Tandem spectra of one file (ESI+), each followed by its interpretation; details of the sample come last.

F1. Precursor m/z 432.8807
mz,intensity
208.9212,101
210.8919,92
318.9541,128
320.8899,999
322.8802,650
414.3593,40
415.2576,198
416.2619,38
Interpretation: Reads as inorganic or metal-containing ion. tR 4663 s.

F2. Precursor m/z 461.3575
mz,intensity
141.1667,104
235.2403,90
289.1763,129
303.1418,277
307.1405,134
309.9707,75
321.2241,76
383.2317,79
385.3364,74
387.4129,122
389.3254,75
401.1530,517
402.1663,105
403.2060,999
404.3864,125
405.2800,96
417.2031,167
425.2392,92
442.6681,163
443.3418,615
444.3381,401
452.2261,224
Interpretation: Best ion formula, uncertain: C29H49O4+. This scan alone may not settle the call. Some main peaks are unassigned, so the spectrum may be mixed. tR 4679 s.

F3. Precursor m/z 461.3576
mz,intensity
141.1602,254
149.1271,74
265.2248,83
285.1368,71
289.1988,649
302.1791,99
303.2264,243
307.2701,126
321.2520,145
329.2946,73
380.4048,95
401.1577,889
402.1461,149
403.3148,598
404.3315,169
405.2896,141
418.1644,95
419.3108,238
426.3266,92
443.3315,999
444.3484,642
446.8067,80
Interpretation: Best ion formula, uncertain: C29H49O4+. This scan alone may not settle the call. Some main peaks are unassigned, so the spectrum may be mixed. tR 4616 s.

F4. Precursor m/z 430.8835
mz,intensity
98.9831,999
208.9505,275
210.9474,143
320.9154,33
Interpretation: Reads as inorganic or metal-containing ion. tR 4639 s.

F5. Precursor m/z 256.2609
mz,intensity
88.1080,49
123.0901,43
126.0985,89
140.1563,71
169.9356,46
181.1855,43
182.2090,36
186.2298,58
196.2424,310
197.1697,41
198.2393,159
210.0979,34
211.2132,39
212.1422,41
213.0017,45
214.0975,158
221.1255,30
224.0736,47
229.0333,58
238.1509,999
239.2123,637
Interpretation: Best ion formula, uncertain: C16H34NO+. Some main peaks are unassigned, so the spectrum may be mixed. tR 4633 s.

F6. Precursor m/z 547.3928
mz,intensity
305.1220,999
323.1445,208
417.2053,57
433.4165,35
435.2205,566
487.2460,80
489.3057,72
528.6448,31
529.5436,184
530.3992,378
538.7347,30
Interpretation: Composition C33H55O6+; not identified further. This scan alone may not settle the call. Some main peaks are unassigned, so the spectrum may be mixed. tR 4648 s.

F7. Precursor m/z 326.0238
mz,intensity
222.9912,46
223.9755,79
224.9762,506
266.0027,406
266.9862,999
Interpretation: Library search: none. Formula candidates: C12H12N3O4S2+ (score 0.16, explains 84%). Precursor loses C2H4O2 to 266.0027. tR 4653 s.

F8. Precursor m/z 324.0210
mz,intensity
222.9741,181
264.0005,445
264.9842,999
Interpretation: Reads as inorganic or metal-containing ion. This scan alone may not settle the call. tR 4679 s.

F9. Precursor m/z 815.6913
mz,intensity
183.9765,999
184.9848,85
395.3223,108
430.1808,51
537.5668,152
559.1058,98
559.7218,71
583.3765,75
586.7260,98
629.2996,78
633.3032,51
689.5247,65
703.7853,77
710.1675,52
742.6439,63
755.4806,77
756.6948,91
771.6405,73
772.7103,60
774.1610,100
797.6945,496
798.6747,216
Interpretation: Best ion formula, uncertain: C47H96N2O6P+. This scan alone may not settle the call. tR 4660 s.

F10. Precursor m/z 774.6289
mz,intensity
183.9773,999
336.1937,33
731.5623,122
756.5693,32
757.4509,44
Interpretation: Best ion formula, uncertain: C44H89NO7P+. This scan alone may not settle the call. tR 4674 s.

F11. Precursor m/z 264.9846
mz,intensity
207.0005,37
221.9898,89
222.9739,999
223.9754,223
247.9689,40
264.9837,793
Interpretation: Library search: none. Formula candidates: C4H11O9P2+ (score 0.28, explains 37%). Precursor loses C2H2O to 222.9739. tR 4677 s.

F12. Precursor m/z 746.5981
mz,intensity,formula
184.0115,999,
547.4551,66,
605.6041,334,
703.6115,36,
728.6637,44,
729.5701,64,C42H82O7P+ loss of NH3
Interpretation: Best ion formula, uncertain: C42H85NO7P+. This scan alone may not settle the call. tR 4671 s.

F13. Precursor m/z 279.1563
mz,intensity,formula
95.0844,282,C7H11+ loss of C9H12O4
109.1000,279,C8H13+ loss of C8H10O4
121.0998,178,C9H13+ loss of C7H10O4
123.0792,139,C8H11O+ loss of C8H12O3
123.0899,101,
123.1154,140,C9H15+ loss of C7H8O4
130.0841,88,
135.0786,93,C9H11O+ loss of C7H12O3
149.0215,999,C8H5O3+ loss of C8H18O
149.1310,130,C11H17+ loss of C5H6O4
182.9886,99,
201.0441,149,
205.9711,122,
206.9722,147,
207.9734,100,
218.9055,224,
219.0372,445,
221.0050,121,
222.9734,154,
236.9994,92,
261.1617,140,
261.2158,136,
Interpretation: [M+H]+ of C16H22O4; a weak lead is Dibutyl phthalate, CCCCOC(=O)c1ccccc1C(=O)OCCCC or something close to it. tR 4684 s.
Candidates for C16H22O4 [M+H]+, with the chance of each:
- Dibutyl phthalate, CCCCOC(=O)c1ccccc1C(=O)OCCCC 10%
- Octyl hydrogen phthalate, CCCCCCCCOC(=O)c1ccccc1C(=O)O 5%
- not listed 85%

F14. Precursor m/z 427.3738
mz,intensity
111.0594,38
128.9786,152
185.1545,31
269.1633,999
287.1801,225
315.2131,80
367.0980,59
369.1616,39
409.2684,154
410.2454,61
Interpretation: Composition C26H51O4+; not identified further. This scan alone may not settle the call. Some main peaks are unassigned, so the spectrum may be mixed. tR 4657 s.

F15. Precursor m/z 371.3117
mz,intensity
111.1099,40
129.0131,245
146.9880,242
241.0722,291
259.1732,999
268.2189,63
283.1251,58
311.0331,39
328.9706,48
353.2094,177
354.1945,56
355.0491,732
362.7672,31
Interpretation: Composition C22H43O4+; not identified further. This scan alone may not settle the call. Some main peaks are unassigned, so the spectrum may be mixed. tR 4626 s.

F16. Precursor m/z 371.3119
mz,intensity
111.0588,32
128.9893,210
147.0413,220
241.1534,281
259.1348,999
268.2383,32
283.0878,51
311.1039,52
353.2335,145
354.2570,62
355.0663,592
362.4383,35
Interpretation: Composition C22H43O4+; not identified further. This scan alone may not settle the call. Some main peaks are unassigned, so the spectrum may be mixed. tR 4686 s.

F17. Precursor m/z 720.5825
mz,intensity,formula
183.9992,999,C3H7NO6P+
594.6985,34,
662.5057,36,
685.4061,41,
699.5625,32,
702.6580,145,
703.6050,107,
Interpretation: Best ion formula, uncertain: C40H83NO7P+. tR 4625 s.

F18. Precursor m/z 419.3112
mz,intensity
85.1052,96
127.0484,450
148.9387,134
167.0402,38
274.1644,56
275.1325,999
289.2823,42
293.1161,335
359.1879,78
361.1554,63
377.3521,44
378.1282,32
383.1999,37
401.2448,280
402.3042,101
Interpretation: Best ion formula, uncertain: C26H43O4+. This scan alone may not settle the call. Some main peaks are unassigned, so the spectrum may be mixed. tR 4677 s.

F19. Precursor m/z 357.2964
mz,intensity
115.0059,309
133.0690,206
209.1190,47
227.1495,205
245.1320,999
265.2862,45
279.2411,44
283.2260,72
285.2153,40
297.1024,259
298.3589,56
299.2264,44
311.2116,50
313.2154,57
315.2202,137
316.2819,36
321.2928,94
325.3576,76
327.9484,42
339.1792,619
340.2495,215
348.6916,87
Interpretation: Composition C21H41O4+; not identified further. This scan alone may not settle the call. Some main peaks are unassigned, so the spectrum may be mixed. tR 4622 s.

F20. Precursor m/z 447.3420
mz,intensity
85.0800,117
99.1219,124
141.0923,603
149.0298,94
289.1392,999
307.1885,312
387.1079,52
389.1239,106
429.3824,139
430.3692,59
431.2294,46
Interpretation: Best ion formula, uncertain: C28H47O4+. Another ion of the same compound would help confirm this. Some main peaks are unassigned, so the spectrum may be mixed. tR 4668 s.

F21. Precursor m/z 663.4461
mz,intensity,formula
439.1979,156,C26H32O4P+
495.2605,999,C30H40O4P+ loss of C12H24
551.3215,536,C34H48O4P+ loss of C8H16
607.3835,110,C38H56O4P+ loss of C4H8
Interpretation: [M+H]+ of C42H63O4P, probably Tris(2,4-di-tert-butylphenyl)phosphate, CC(C)(C)c1ccc(OP(=O)(Oc2ccc(C(C)(C)C)cc2C(C)(C)C)Oc2ccc(C(C)(C)C)cc2C(C)(C)C)c(C(C)(C)C)c1. tR 4669 s.
Candidates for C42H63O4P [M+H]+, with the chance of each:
- Tris(2,4-di-tert-butylphenyl)phosphate, CC(C)(C)c1ccc(OP(=O)(Oc2ccc(C(C)(C)C)cc2C(C)(C)C)Oc2ccc(C(C)(C)C)cc2C(C)(C)C)c(C(C)(C)C)c1 80%
- tris(3,5-ditert-butylphenyl) phosphate, CC(C)(C)c1cc(OP(=O)(Oc2cc(C(C)(C)C)cc(C(C)(C)C)c2)Oc2cc(C(C)(C)C)cc(C(C)(C)C)c2)cc(C(C)(C)C)c1 4%
- not listed 16%

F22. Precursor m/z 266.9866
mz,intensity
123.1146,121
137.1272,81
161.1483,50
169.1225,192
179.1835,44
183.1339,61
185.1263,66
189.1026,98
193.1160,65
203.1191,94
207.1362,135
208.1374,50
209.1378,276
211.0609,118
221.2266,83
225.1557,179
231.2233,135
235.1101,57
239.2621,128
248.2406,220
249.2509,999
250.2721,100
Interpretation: Reads as inorganic or metal-containing ion. This scan alone may not settle the call. tR 4646 s.

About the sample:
Organism or sample type: Homo sapiens
Mass spectrometer: LTQ Orbitrap Velos
Method: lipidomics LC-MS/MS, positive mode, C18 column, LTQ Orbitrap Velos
Strain: Calu-3
Treatment: pandemic H1N1 influenza virus (Cal04)
Material: cultured lung cells, lipid extract
Extract: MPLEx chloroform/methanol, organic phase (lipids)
Time: 12 h
Dataset: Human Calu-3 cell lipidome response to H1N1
Keywords: omics, lipidomics, H7N9
